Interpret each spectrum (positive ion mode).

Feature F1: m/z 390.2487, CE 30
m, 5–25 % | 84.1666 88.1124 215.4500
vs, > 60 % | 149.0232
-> Ion formula probably C19H36NO7+. Another ion of the same compound would help confirm this. Confidence 0.86. RT 752 s.
Annotated peaks: 88.1124: C5H14N+; 149.0232: C8H5O3+

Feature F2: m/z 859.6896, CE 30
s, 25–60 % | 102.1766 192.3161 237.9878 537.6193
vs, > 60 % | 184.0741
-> Ion formula probably C48H96N2O8P+. RT 752 s.

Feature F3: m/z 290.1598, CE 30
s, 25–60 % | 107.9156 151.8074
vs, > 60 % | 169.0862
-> Ion formula probably C13H24NO6+. Confidence 0.84. RT 752 s.
Annotated peaks: 169.0862: C9H13O3+

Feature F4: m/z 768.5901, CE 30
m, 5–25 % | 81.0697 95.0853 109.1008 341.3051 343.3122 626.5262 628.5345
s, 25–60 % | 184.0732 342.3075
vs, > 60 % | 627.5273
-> Ion formula probably C44H83NO7P+. Confidence 0.57. The spectrum may be mixed. RT 752 s.
Annotated peaks: 81.0697: C6H9+; 95.0853: C7H11+; 109.1008: C8H13+; 184.0732: C5H15NO4P+; 341.3051: C21H41O3+; 626.5262: C37H73NO4P+

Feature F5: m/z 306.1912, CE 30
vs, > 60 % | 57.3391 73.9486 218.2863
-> Ion formula probably C14H28NO6+. Another ion of the same compound would help confirm this. Much of the strong signal is not assigned to this ion. RT 752 s.

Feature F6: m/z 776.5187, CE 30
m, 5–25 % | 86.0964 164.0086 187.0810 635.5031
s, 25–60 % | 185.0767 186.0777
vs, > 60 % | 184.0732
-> Ion formula probably C42H76NNaO8P+. Likely class: Glycerophospholipids. Confidence 0.82. The spectrum may be mixed. RT 752 s.
Annotated peaks: 86.0964: C5H12N+; 164.0086: C2H8NNaO4P+

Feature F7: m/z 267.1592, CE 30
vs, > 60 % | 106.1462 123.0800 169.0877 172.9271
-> Composition C15H23O4+; not identified further. This scan alone may not settle the call. Much of the strong signal is not assigned to this ion. RT 752 s.

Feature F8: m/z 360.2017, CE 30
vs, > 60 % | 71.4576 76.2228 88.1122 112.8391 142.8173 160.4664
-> Ion formula probably C17H30NO7+. Another ion of the same compound would help confirm this. Much of the strong signal is not assigned to this ion. The spectrum may be mixed. RT 752 s.

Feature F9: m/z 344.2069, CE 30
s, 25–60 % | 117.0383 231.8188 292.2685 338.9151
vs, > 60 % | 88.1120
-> Ion formula probably C17H30NO6+. Another ion of the same compound would help confirm this. Much of the strong signal is not assigned to this ion. The spectrum may be mixed. RT 752 s.

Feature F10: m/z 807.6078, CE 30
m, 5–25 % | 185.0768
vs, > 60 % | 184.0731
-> Ion formula probably C47H85NO7P+. RT 753 s.

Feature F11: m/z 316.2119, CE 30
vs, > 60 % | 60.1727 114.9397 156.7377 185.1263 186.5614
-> Ion formula probably C16H30NO5+. This scan alone may not settle the call. Much of the strong signal is not assigned to this ion. The spectrum may be mixed. RT 753 s.

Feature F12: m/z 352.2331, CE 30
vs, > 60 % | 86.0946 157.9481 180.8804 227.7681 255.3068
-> Ion formula probably C16H34NO7+. Another ion of the same compound would help confirm this. Much of the strong signal is not assigned to this ion. RT 753 s.

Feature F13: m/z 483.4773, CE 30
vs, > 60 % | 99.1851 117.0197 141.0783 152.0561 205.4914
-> Ion formula probably C31H63O3+. This scan alone may not settle the call. Much of the strong signal is not assigned to this ion. The spectrum may be mixed. RT 753 s.

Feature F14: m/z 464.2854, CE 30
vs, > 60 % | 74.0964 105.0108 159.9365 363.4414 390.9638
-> Ion formula probably C22H42NO9+. Another ion of the same compound would help confirm this. Much of the strong signal is not assigned to this ion. RT 753 s.

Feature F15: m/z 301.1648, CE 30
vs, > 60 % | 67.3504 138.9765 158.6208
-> Ion formula probably C15H25O6+. Another ion of the same compound would help confirm this. Much of the strong signal is not assigned to this ion. RT 754 s.

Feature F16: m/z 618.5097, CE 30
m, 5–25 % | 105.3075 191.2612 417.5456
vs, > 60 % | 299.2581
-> Ion formula probably C38H68NO5+. RT 754 s.
Annotated peaks: 299.2581: C18H35O3+

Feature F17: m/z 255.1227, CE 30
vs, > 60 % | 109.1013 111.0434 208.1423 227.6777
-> Ion formula probably C13H19O5+. Another ion of the same compound would help confirm this. Confidence 0.89. The spectrum may be mixed. RT 754 s.
Annotated peaks: 109.1013: C8H13+; 111.0434: C6H7O2+

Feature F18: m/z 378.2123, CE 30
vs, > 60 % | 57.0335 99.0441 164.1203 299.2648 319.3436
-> Likely formula C17H28O8 ([M+NH4]+, ion C17H32NO8+). This scan alone may not settle the call. Confidence 0.86. RT 754 s.
Annotated peaks: 57.0335: C3H5O+; 99.0441: C5H7O2+; 164.1203: C11H16O+•
Structure candidates for C17H28O8 [M+NH4]+, most likely first: C(OCC(COCC1CO1)(COCC1CO1)COCC1CO1)C1CO1, p=0.34; CCC(=O)OCC(COC(=O)CC)(COC(=O)CC)COC(=O)CC, p=0.05; none of these, p=0.61

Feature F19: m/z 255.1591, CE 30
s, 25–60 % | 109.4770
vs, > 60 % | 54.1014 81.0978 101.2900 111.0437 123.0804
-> Ion formula probably C14H23O4+. Much of the strong signal is not assigned to this ion. The spectrum may be mixed. RT 755 s.

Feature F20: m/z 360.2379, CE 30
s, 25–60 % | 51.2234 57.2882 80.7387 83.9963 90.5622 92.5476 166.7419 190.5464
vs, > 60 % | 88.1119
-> Ion formula probably C18H34NO6+. Another ion of the same compound would help confirm this. Much of the strong signal is not assigned to this ion. RT 755 s.

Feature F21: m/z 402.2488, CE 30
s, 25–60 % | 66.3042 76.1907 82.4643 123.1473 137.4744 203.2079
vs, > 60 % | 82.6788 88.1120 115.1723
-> Ion formula probably C20H36NO7+. Another ion of the same compound would help confirm this. Much of the strong signal is not assigned to this ion. The spectrum may be mixed. RT 755 s.

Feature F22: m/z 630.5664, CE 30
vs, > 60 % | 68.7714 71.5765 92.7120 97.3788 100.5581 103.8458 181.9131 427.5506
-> Composition C37H76NO6+; not identified further. This scan alone may not settle the call. Much of the strong signal is not assigned to this ion. RT 755 s.

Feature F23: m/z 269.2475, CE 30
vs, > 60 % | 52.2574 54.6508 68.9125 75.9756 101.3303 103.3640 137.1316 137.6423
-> Ion formula probably C17H33O2+. This scan alone may not settle the call. Much of the strong signal is not assigned to this ion. The spectrum may be mixed. RT 755 s.

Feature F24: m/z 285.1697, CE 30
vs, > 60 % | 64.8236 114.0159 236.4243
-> Ion formula probably C15H25O5+. Another ion of the same compound would help confirm this. Much of the strong signal is not assigned to this ion. RT 756 s.

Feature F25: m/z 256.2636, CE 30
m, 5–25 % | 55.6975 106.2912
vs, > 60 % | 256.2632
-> Composition C16H34NO+; not identified further. May be an in-source fragment. RT 756 s.

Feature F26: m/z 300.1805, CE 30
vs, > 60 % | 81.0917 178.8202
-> Ion formula probably C15H26NO5+. Another ion of the same compound would help confirm this. Much of the strong signal is not assigned to this ion. RT 756 s.

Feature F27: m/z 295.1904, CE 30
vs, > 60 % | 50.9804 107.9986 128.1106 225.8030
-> Ion formula probably C17H27O4+. This scan alone may not settle the call. Much of the strong signal is not assigned to this ion. The spectrum may be mixed. RT 756 s.

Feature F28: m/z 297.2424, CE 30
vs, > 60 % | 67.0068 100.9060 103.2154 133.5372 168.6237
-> Ion formula probably C18H33O3+. This scan alone may not settle the call. Much of the strong signal is not assigned to this ion. The spectrum may be mixed. RT 756 s.

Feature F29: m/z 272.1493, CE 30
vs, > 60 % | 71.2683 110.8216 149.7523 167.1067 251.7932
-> Ion formula probably C13H22NO5+. This scan alone may not settle the call. Much of the strong signal is not assigned to this ion. RT 757 s.

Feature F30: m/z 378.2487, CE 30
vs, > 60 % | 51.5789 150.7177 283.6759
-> Composition C18H36NO7+; not identified further. This scan alone may not settle the call. Much of the strong signal is not assigned to this ion. The spectrum may be mixed. RT 757 s.

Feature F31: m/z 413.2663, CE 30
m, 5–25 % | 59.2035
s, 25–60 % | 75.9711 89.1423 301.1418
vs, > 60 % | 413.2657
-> Composition C24H38NaO4+; not identified further. This scan alone may not settle the call. RT 757 s.

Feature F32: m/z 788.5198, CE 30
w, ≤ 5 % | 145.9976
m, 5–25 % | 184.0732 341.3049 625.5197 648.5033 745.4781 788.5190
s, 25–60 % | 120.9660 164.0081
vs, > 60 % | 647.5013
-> Ion formula probably C43H76NNaO8P+. Likely class: Glycerophospholipids. Confidence 0.84. RT 757 s.
Annotated peaks: 145.9976: C2H6NNaO3P+; 164.0081: C2H8NNaO4P+; 341.3049: C21H41O3+; 625.5197: C41H69O4+; 745.4781: C41H71NaO8P+ loss of C2H5N; 788.5190: C43H76NNaO8P+ (precursor)

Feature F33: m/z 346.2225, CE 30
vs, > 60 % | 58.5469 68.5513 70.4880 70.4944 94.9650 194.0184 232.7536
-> Ion formula probably C17H32NO6+. This scan alone may not settle the call. Much of the strong signal is not assigned to this ion. RT 757 s.

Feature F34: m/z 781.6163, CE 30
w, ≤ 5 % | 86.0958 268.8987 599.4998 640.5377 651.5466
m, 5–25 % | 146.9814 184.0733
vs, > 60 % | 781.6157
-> Ion formula probably C43H87N2NaO6P+. Confidence 0.58. RT 758 s.
Annotated peaks: 86.0958: C5H12N+; 146.9814: C2H5NaO4P+; 651.5466: C40H76O4P+; 781.6157: C43H87N2NaO6P+ (precursor)

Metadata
Instrument: Thermo Orbitrap ID-X Tribrid
Study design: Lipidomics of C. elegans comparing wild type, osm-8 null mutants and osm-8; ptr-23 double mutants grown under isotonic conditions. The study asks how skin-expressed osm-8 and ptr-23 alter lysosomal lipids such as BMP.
Method: positive mode lipidomics, C18
Run type: pooled QC
This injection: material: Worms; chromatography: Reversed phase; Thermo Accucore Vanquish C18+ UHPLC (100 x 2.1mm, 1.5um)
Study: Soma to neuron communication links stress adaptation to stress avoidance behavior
